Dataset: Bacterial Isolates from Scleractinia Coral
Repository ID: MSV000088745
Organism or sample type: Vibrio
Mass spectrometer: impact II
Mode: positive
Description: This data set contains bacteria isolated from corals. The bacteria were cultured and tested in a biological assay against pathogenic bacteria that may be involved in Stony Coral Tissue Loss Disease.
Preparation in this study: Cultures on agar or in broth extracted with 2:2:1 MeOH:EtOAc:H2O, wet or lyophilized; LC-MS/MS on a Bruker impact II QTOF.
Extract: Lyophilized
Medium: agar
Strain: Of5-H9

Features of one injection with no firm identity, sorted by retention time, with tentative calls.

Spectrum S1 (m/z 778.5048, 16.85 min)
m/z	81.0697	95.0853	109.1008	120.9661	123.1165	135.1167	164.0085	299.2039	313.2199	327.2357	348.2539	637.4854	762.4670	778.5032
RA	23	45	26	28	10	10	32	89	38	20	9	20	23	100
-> Neutral losses: C2H8NO4P to 637.4854. Low-mass fragments fit 135.1167 C10H15+, 123.1165 C9H15+, 109.1008 C8H13+, 95.0853 C7H11+, 81.0697 C6H9+.

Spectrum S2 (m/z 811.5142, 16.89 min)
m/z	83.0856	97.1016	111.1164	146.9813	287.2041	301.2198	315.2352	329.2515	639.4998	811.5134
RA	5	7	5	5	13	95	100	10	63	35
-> Low-mass fragments fit 97.1016 C7H13+, 83.0856 C6H11+.

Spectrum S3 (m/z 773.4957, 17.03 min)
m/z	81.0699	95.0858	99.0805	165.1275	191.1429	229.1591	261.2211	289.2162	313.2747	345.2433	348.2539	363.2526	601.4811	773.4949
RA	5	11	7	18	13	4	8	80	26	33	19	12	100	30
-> Low-mass fragments fit 165.1275 C11H17O+, 99.0805 C6H11O+, 95.0858 C7H11+, 81.0699 C6H9+.

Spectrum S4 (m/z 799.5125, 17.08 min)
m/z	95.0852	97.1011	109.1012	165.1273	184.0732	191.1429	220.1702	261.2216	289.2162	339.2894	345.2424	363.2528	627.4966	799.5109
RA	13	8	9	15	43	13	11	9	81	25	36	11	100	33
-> Low-mass fragments fit 165.1273 C11H17O+, 109.1012 C8H13+, 97.1011 C7H13+, 95.0852 C7H11+.

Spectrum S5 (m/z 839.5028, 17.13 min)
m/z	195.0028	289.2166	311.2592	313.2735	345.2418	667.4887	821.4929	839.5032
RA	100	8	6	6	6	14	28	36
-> Tentative composition C43H77NaO12P+.
Fragment ions: m/z 195.0028 C3H9NaO6P+ | m/z 289.2166 C19H29O2+ | m/z 311.2592 C19H35O3+ | m/z 313.2735 C19H37O3+ | m/z 345.2418 C22H33O3+ | m/z 821.4929 C43H75NaO11P+ (loss of H2O) | m/z 839.5032 C43H77NaO12P+ precursor

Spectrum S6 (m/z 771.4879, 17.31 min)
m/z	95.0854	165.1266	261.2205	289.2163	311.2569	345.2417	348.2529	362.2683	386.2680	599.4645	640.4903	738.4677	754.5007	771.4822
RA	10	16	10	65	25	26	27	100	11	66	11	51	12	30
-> Low-mass fragments fit 95.0854 C7H11+.

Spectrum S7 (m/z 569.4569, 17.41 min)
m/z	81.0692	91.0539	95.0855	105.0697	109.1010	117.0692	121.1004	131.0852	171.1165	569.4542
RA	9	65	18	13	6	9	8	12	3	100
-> Ranked ion formulas (unconfirmed): C37H61O4+ (82% of fragment height). The first would be C37H60O4 as [M+H]+. Assuming C37H61O4+: peaks explained: 171.1165 C13H15+, 131.0852 C10H11+, 117.0692 C9H9+, 109.1010 C8H13+, 105.0697 C8H9+, 95.0855 C7H11+, 91.0539 C7H7+, 81.0692 C6H9+.

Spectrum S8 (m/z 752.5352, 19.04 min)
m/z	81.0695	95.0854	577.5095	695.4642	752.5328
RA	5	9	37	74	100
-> Tentative composition C44H76NNaO5P+.
Fragment ions: m/z 81.0695 C6H9+ | m/z 95.0854 C7H11+ | m/z 695.4642 C40H67NNaO5P+• | m/z 752.5328 C44H76NNaO5P+ precursor

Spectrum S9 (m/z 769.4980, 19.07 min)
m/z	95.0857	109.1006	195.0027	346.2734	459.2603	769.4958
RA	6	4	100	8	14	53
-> [M+Na]+ of C40H75O10P; a weak lead is CCCCCCC1CC1CCCCCCCC(=O)OCC(COP(=O)(O)OCC(O)CO)OC(=O)CCCCCCCC1CC1CCCCCC or something close to it. Likely class: Glycerophospholipids.
Fragment ions: m/z 95.0857 C7H11+ | m/z 109.1006 C8H13+ | m/z 195.0027 C3H9NaO6P+ | m/z 769.4958 C40H75NaO10P+ precursor

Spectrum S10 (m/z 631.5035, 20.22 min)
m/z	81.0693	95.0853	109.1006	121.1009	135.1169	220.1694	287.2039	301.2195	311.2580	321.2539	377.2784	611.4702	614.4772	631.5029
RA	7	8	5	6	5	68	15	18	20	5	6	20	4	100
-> Low-mass fragments fit 135.1169 C10H15+, 109.1006 C8H13+, 95.0853 C7H11+, 81.0693 C6H9+.

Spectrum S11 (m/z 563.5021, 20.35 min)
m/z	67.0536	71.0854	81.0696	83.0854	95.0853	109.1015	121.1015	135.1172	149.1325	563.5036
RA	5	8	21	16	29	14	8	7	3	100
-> Tentative composition C36H67O4+.
Fragment ions: m/z 67.0536 C5H7+ | m/z 71.0854 C5H11+ | m/z 81.0696 C6H9+ | m/z 83.0854 C6H11+ | m/z 95.0853 C7H11+ | m/z 109.1015 C8H13+ | m/z 135.1172 C10H15+ | m/z 149.1325 C11H17+ | m/z 563.5036 C36H67O4+ precursor

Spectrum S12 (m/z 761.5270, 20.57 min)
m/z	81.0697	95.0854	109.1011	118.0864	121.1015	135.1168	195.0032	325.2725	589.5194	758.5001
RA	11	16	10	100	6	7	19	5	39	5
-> Low-mass fragments fit 135.1168 C10H15+, 118.0864 C5H12NO2+, 109.1011 C8H13+, 95.0854 C7H11+, 81.0697 C6H9+.

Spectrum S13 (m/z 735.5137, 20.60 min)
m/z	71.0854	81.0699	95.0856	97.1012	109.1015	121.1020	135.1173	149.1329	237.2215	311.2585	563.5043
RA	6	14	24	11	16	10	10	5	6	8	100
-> Tentative composition C39H76O10P+.
Fragment ions: m/z 71.0854 C5H11+ | m/z 81.0699 C6H9+ | m/z 95.0856 C7H11+ | m/z 97.1012 C7H13+ | m/z 109.1015 C8H13+ | m/z 135.1173 C10H15+ | m/z 149.1329 C11H17+ | m/z 237.2215 C16H29O+ | m/z 311.2585 C19H35O3+ | m/z 563.5043 C36H67O4+

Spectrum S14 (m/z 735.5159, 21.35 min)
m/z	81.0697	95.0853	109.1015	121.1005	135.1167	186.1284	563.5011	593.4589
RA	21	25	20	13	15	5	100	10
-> Tentative composition C39H76O10P+.

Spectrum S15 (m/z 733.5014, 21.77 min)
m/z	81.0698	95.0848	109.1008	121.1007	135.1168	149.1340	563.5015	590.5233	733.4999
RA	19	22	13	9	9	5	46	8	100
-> Tentative composition C39H74O10P+.
Fragment ions: m/z 81.0698 C6H9+ | m/z 95.0848 C7H11+ | m/z 109.1008 C8H13+ | m/z 135.1168 C10H15+ | m/z 563.5015 C36H67O4+ | m/z 733.4999 C39H74O10P+ precursor

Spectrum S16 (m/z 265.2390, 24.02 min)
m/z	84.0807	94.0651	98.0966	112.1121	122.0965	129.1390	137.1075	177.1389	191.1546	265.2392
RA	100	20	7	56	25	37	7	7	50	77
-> Likely formula C15H28N4 ([M+H]+, ion C15H29N4+).
Fragment ions: m/z 84.0807 C5H10N+ | m/z 94.0651 C6H8N+ | m/z 98.0966 C6H12N+ | m/z 112.1121 C7H14N+ | m/z 122.0965 C8H12N+ | m/z 129.1390 C7H17N2+ | m/z 137.1075 C8H13N2+ | m/z 177.1389 C11H17N2+ (loss of C4H12N2) | m/z 191.1546 C12H19N2+ (loss of C3H10N2) | m/z 265.2392 C15H29N4+ precursor
Ranked candidates for C15H28N4 [M+H]+: NCCCNCCCCNCCCc1cccnc1 (in silico) 0.17 | none of these 0.83
